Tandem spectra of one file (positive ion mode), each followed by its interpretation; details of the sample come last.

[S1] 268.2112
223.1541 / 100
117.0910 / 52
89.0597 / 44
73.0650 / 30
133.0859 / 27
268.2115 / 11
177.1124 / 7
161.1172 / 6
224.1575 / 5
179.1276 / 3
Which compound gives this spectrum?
Ion C12H30NO5+, likely [M+NH4]+ of C12H26O5; structure open. Confidence 0.86. RT = 105 s.
Structure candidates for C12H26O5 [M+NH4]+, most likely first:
  0.10 3,6,9,12,15-Pentaoxaheptadecane, CCOCCOCCOCCOCCOCC
  0.90 something else
Peaks:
  268.2115 C12H30NO5+ (precursor)
  223.1541 C10H23O5+ (C2H7N lost)
  133.0859 C6H13O3+ (C6H17NO2 lost)
  117.0910 C6H13O2+ (C6H17NO3 lost)
  89.0597 C4H9O2+ (C8H21NO3 lost)
  73.0650 C4H9O+ (C8H21NO4 lost)

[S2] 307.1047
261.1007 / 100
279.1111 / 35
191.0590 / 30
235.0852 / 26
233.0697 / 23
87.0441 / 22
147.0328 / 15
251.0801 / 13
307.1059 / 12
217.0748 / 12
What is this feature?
Mass differences fit CO to 279.1111, CH2O2 to 261.1007. Low-mass fragments fit 87.0441 C4H7O2+. RT = 106 s

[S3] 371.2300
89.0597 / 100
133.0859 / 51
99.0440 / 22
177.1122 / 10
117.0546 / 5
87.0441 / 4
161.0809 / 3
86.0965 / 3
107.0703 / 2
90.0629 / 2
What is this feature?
Low-mass fragments fit 133.0859 C6H13O3+, 117.0546 C5H9O3+, 99.0440 C5H7O2+, 89.0597 C4H9O2+. Possible markers: 133.0859 (polyethylene glycol unit), 89.0597 (polyethylene glycol unit). RT = 107 s

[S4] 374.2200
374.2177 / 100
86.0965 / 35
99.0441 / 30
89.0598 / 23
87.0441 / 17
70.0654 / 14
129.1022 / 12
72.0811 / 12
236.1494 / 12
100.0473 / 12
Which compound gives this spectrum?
Low-mass fragments fit 129.1022 C6H13N2O+, 99.0441 C5H7O2+, 89.0598 C4H9O2+, 87.0441 C4H7O2+, 86.0965 C5H12N+, 72.0811 C4H10N+, 70.0654 C4H8N+. Possible markers: 89.0598 (polyethylene glycol unit), 86.0965 (leucine or isoleucine immonium), 70.0654 (proline immonium). RT = 107 s

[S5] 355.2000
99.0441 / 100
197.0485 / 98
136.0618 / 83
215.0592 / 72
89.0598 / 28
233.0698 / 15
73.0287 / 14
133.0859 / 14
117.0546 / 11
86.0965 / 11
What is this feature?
Low-mass fragments fit 136.0618 C5H6N5+, 133.0859 C6H13O3+, 117.0546 C5H9O3+, 99.0441 C5H7O2+, 89.0598 C4H9O2+, 86.0965 C5H12N+, 73.0287 C3H5O2+. Possible markers: 136.0618 (protonated adenine), 89.0598 (polyethylene glycol unit). RT = 108 s

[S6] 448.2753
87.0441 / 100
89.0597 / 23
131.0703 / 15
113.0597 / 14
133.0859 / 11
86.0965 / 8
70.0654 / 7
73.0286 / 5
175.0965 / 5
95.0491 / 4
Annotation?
Best ion formula, uncertain: C18H42NO11+. Confidence 0.66. RT = 108 s.
Peaks:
  175.0965 C8H15O4+
  133.0859 C6H13O3+
  131.0703 C6H11O3+
  113.0597 C6H9O2+
  95.0491 C6H7O+
  89.0597 C4H9O2+
  87.0441 C4H7O2+
  73.0286 C3H5O2+

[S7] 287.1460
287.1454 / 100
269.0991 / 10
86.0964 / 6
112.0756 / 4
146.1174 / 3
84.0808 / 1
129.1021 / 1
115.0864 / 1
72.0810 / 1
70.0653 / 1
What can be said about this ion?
Low-mass fragments fit 115.0864 C5H11N2O+, 86.0964 C5H12N+, 84.0808 C5H10N+, 72.0810 C4H10N+, 70.0653 C4H8N+. Possible markers: 86.0964 (leucine or isoleucine immonium). RT = 109 s

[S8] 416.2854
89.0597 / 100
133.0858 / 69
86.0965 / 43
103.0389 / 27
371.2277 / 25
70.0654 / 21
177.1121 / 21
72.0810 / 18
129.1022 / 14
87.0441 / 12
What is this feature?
Best ion formula, uncertain: C18H42NO9+. Confidence 0.84. RT = 109 s.
Peaks:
  371.2277 C16H35O9+ (C2H7N lost)
  177.1121 C8H17O4+
  133.0858 C6H13O3+
  103.0389 C4H7O3+
  89.0597 C4H9O2+
  87.0441 C4H7O2+

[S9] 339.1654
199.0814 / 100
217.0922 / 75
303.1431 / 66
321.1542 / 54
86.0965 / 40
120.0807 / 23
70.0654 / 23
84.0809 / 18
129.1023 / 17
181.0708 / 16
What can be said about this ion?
Best ion formula, uncertain: C15H23N4O5+. This scan alone may not settle the call. Confidence 0.60. RT = 110 s.
Peaks:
  321.1542 C15H21N4O4+ (H2O lost)
  217.0922 C7H13N4O4+ (C8H10O lost)
  129.1023 C6H13N2O+
  120.0807 C8H10N+
  86.0965 C5H12N+
  84.0809 C5H10N+
  70.0654 C4H8N+

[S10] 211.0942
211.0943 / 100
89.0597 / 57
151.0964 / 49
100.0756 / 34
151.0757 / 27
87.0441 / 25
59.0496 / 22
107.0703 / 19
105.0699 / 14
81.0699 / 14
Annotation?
Low-mass fragments fit 107.0703 C4H11O3+, 89.0597 C4H9O2+, 87.0441 C4H7O2+, 81.0699 C6H9+, 59.0496 C3H7O+. Possible markers: 89.0597 (polyethylene glycol unit). RT = 111 s

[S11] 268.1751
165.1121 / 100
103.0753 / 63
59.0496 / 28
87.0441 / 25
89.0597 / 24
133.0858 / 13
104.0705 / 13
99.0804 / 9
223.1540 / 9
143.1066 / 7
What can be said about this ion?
Ion C11H26NO6+, likely [M+NH4]+ of C11H22O6; structure open. Confidence 0.85. RT = 111 s.
Peaks:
  223.1540 C10H23O5+ (CH3NO lost)
  165.1121 C7H17O4+ (C4H9NO2 lost)
  143.1066 C8H15O2+ (C3H11NO4 lost)
  133.0858 C6H13O3+ (C5H13NO3 lost)
  103.0753 C5H11O2+ (C6H15NO4 lost)
  99.0804 C6H11O+ (C5H15NO5 lost)
  89.0597 C4H9O2+ (C7H17NO4 lost)
  87.0441 C4H7O2+ (C7H19NO4 lost)
  59.0496 C3H7O+

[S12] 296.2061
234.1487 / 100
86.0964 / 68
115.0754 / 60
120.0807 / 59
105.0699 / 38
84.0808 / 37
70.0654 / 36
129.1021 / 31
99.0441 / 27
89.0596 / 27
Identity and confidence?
Best ion formula, uncertain: C13H30NO6+. This ion alone may not settle the call. Confidence 0.80. RT = 111 s.
Peaks:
  120.0807 C8H10N+ (C5H20O6 lost)
  115.0754 C6H11O2+ (C7H19NO4 lost)
  105.0699 C8H9+ (C5H21NO6 lost)
  99.0441 C5H7O2+ (C8H23NO4 lost)
  89.0596 C4H9O2+
  86.0964 C5H12N+
  84.0808 C5H10N+
  70.0654 C4H8N+

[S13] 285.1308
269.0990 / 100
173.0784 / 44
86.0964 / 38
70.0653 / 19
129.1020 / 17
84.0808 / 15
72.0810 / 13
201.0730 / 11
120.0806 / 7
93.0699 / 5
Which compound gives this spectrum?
Low-mass fragments fit 120.0806 C8H10N+, 93.0699 C7H9+, 86.0964 C5H12N+, 84.0808 C5H10N+, 72.0810 C4H10N+, 70.0653 C4H8N+. Possible markers: 86.0964 (leucine or isoleucine immonium), 70.0653 (proline immonium). RT = 112 s

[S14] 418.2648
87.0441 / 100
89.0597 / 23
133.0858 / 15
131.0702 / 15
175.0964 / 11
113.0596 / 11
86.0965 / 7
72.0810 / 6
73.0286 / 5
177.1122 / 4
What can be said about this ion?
Best ion formula, uncertain: C17H40NO10+. Confidence 0.59. RT = 112 s.
Structure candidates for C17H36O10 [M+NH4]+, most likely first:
  0.11 COC(O)COCCOCCOCCOCCOCCOCCOCCO
  0.89 something else
Peaks:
  177.1122 C8H17O4+
  175.0964 C8H15O4+
  133.0858 C6H13O3+
  131.0702 C6H11O3+
  113.0596 C6H9O2+
  89.0597 C4H9O2+
  87.0441 C4H7O2+
  73.0286 C3H5O2+

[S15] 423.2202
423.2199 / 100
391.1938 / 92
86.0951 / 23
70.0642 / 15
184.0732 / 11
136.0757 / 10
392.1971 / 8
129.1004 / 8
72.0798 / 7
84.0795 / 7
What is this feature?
Mass differences fit CH4O to 391.1938. Low-mass fragments fit 136.0757 C8H10NO+. RT = 112 s

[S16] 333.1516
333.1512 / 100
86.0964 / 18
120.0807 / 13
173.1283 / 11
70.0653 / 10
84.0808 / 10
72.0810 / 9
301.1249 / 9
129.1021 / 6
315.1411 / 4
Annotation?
Mass differences fit H2O to 315.1411, CH4O to 301.1249. Low-mass fragments fit 120.0807 C8H10N+, 86.0964 C5H12N+, 84.0808 C5H10N+, 72.0810 C4H10N+, 70.0653 C4H8N+. Possible markers: 120.0807 (phenylalanine immonium), 86.0964 (leucine or isoleucine immonium), 84.0808 (lysine or pipecolate immonium). RT = 112 s

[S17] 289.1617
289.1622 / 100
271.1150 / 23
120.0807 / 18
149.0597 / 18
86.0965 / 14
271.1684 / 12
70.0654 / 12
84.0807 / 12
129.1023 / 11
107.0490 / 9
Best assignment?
Low-mass fragments fit 129.1023 C6H13N2O+, 120.0807 C8H10N+, 86.0965 C5H12N+, 84.0807 C5H10N+, 70.0654 C4H8N+. Possible markers: 120.0807 (phenylalanine immonium), 86.0965 (leucine or isoleucine immonium), 84.0807 (lysine or pipecolate immonium). RT = 113 s

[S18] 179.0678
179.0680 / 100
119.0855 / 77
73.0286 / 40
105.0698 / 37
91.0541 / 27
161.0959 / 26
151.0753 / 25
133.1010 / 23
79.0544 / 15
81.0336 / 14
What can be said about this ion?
Best ion formula, uncertain: C8H12NaO3+. This ion alone may not settle the call. Confidence 0.78. RT = 113 s.
Peaks:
  179.0680 C8H12NaO3+ (precursor)
  105.0698 C8H9+ (H3NaO3 lost)
  91.0541 C7H7+ (CH5NaO3 lost)
  81.0336 C5H5O+ (C3H7NaO2 lost)
  79.0544 C6H7+ (C2H5NaO3 lost)
  73.0286 C3H5O2+ (C5H7NaO lost)

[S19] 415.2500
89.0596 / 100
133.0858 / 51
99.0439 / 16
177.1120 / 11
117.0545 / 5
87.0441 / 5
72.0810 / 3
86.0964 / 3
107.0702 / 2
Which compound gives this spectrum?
Low-mass fragments fit 117.0545 C5H9O3+, 89.0596 C4H9O2+, 87.0441 C4H7O2+. Possible markers: 89.0596 (polyethylene glycol unit). RT = 113 s

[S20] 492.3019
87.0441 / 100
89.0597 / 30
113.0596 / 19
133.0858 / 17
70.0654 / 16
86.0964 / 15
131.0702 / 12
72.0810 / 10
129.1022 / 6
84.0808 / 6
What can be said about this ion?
Best ion formula, uncertain: C20H46NO12+. Likely class: Organooxygen compounds. Confidence 0.68. RT = 114 s.
Structure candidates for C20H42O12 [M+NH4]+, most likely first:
  0.34 OCCOCCOCCOCCOCCOOCCOCCOCCOCCOCCO
  0.66 something else
Peaks:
  133.0858 C6H13O3+
  131.0702 C6H11O3+
  113.0596 C6H9O2+
  89.0597 C4H9O2+
  87.0441 C4H7O2+

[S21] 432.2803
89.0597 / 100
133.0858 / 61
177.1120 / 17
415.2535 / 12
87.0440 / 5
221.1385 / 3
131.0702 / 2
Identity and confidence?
Likely Nonaethylene glycol, OCCOCCOCCOCCOCCOCCOCCOCCOCCO (C18H38O10, [M+NH4]+). Likely class: Organooxygen compounds. Confidence 0.88. RT = 114 s.
Structure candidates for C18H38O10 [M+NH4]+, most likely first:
  0.88 Nonaethylene glycol, OCCOCCOCCOCCOCCOCCOCCOCCOCCO
  0.12 something else
Peaks:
  415.2535 C18H39O10+ (NH3 lost)
  177.1120 C8H17O4+ from *CCOCCOCCOCCO
  133.0858 C6H13O3+ from *CCOCCOCCO
  89.0597 C4H9O2+ from *CCOCCO
  87.0440 C4H7O2+

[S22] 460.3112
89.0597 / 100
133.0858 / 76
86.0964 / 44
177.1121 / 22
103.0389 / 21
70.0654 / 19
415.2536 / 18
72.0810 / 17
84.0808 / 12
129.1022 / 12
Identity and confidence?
Best ion formula, uncertain: C20H46NO10+. Confidence 0.88. RT = 115 s.
Peaks:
  415.2536 C18H39O10+ (C2H7N lost)
  177.1121 C8H17O4+
  133.0858 C6H13O3+
  103.0389 C4H7O3+
  89.0597 C4H9O2+

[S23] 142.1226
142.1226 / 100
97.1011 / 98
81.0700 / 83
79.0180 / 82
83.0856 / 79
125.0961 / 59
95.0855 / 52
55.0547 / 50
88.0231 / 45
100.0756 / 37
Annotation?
Best ion formula, uncertain: C8H16NO+. Confidence 0.81. RT = 115 s.
Peaks:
  142.1226 C8H16NO+ (precursor)
  125.0961 C8H13O+ (NH3 lost)
  100.0756 C5H10NO+ (C3H6 lost)
  97.1011 C7H13+ (CH3NO lost)
  95.0855 C7H11+ (CH5NO lost)
  83.0856 C6H11+ (C2H5NO lost)
  81.0700 C6H9+ (C2H7NO lost)
  55.0547 C4H7+ (C4H9NO lost)

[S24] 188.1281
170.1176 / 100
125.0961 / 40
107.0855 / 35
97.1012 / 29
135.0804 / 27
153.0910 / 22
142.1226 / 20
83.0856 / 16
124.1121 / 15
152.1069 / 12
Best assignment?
Tentatively 9-amino-9-oxononanoic acid, NC(=O)CCCCCCCC(=O)O (C9H17NO3, [M+H]+). Confidence 0.53. RT = 115 s.
Structure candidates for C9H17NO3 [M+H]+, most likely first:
  0.53 9-amino-9-oxononanoic acid, NC(=O)CCCCCCCC(=O)O
  0.07 8-amino-7-oxononanoic acid, CC(N)C(=O)CCCCCC(=O)O
  0.05 8-amino-2-methyl-8-oxooctanoic acid, CC(CCCCCC(N)=O)C(=O)O
  0.35 something else
Peaks:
  170.1176 C9H16NO2+ (H2O lost)
  153.0910 C9H13O2+ (H2O + NH3 lost)
  152.1069 C9H14NO+ (2 H2O lost)
  142.1226 C8H16NO+ (CH2O2 lost)
  135.0804 C9H11O+ (2 H2O + NH3 lost)
  125.0961 C8H13O+ (CH5NO2 lost)
  124.1121 C8H14N+ (CH2O2 + H2O lost)
  107.0855 C8H11+ (CH7NO3 lost)
  97.1012 C7H13+ (C2H5NO3 lost)
  83.0856 C6H11+ (C3H7NO3 lost)

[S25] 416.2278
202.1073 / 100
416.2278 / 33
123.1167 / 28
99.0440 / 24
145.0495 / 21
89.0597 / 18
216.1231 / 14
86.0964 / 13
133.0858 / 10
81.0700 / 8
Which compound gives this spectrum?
Best ion formula, uncertain: C20H34NO8+. Confidence 0.56. RT = 116 s.
Peaks:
  416.2278 C20H34NO8+ (precursor)
  216.1231 C10H18NO4+
  202.1073 C9H16NO4+
  145.0495 C6H9O4+
  133.0858 C6H13O3+
  123.1167 C9H15+
  99.0440 C5H7O2+
  89.0597 C4H9O2+
  86.0964 C5H12N+
  81.0700 C6H9+

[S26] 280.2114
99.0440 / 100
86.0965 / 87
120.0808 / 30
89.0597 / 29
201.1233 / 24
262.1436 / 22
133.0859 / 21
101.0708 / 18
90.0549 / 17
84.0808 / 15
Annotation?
Best ion formula, uncertain: C13H30NO5+. This ion alone may not settle the call. Confidence 0.78. RT = 116 s.
Peaks:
  133.0859 C6H13O3+ (C7H17NO2 lost)
  120.0808 C8H10N+ (C5H20O5 lost)
  99.0440 C5H7O2+ (C8H23NO3 lost)
  90.0549 C3H8NO2+ (C10H22O3 lost)
  89.0597 C4H9O2+ (C9H21NO3 lost)
  86.0965 C5H12N+ (C8H18O5 lost)
  84.0808 C5H10N+ (C8H20O5 lost)

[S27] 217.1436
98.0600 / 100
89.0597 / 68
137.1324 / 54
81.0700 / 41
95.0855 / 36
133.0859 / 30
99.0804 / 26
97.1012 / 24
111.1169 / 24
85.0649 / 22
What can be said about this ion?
Best ion formula, uncertain: C11H21O4+. This scan alone may not settle the call. Confidence 0.82. RT = 117 s.
Peaks:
  137.1324 C10H17+ (CH4O4 lost)
  133.0859 C6H13O3+ (C5H8O lost)
  111.1169 C8H15+ (C3H6O4 lost)
  99.0804 C6H11O+ (C5H10O3 lost)
  97.1012 C7H13+ (C4H8O4 lost)
  95.0855 C7H11+ (C4H10O4 lost)
  89.0597 C4H9O2+ (C7H12O2 lost)
  85.0649 C5H9O+ (C6H12O3 lost)
  81.0700 C6H9+ (C5H12O4 lost)

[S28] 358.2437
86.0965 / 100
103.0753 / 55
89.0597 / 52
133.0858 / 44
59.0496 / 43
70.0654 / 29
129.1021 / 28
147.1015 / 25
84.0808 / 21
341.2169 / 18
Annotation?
The ion is C15H36NO8+. This scan alone may not settle the call. Confidence 0.92. RT = 117 s.
Peaks:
  341.2169 C15H33O8+ (NH3 lost)
  147.1015 C7H15O3+
  133.0858 C6H13O3+
  103.0753 C5H11O2+
  89.0597 C4H9O2+
  59.0496 C3H7O+

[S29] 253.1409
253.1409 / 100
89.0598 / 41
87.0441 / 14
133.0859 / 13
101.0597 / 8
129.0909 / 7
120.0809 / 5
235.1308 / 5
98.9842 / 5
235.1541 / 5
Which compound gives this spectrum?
Mass differences fit H2O to 235.1308. Low-mass fragments fit 133.0859 C6H13O3+, 120.0809 C8H10N+, 101.0597 C5H9O2+, 89.0598 C4H9O2+, 87.0441 C4H7O2+. Possible markers: 133.0859 (polyethylene glycol unit), 89.0598 (polyethylene glycol unit). RT = 118 s

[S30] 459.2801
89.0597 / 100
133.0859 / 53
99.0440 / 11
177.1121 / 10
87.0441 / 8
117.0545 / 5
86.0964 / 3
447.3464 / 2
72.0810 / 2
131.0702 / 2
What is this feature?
Tentatively decaethylene glycol, OCCOCCOCCOCCOCCOCCOCCOCCOCCOCCO (C20H42O11, [M+H]+). Likely class: Organooxygen compounds. Confidence 0.66. RT = 118 s.
Structure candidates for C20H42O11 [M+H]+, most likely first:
  0.66 decaethylene glycol, OCCOCCOCCOCCOCCOCCOCCOCCOCCOCCO
  0.34 something else
Peaks:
  177.1121 C8H17O4+
  133.0859 C6H13O3+
  117.0545 C5H9O3+
  99.0440 C5H7O2+
  89.0597 C4H9O2+
  87.0441 C4H7O2+

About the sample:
Source given for the study: environmental samples
Mass spectrometer: Q Exactive
Preparation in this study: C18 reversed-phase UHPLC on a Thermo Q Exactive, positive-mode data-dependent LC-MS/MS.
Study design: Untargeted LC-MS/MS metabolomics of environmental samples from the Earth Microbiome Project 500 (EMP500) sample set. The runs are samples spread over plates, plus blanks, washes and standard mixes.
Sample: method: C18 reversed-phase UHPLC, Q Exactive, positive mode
Title: EMP 500 Metabolomics
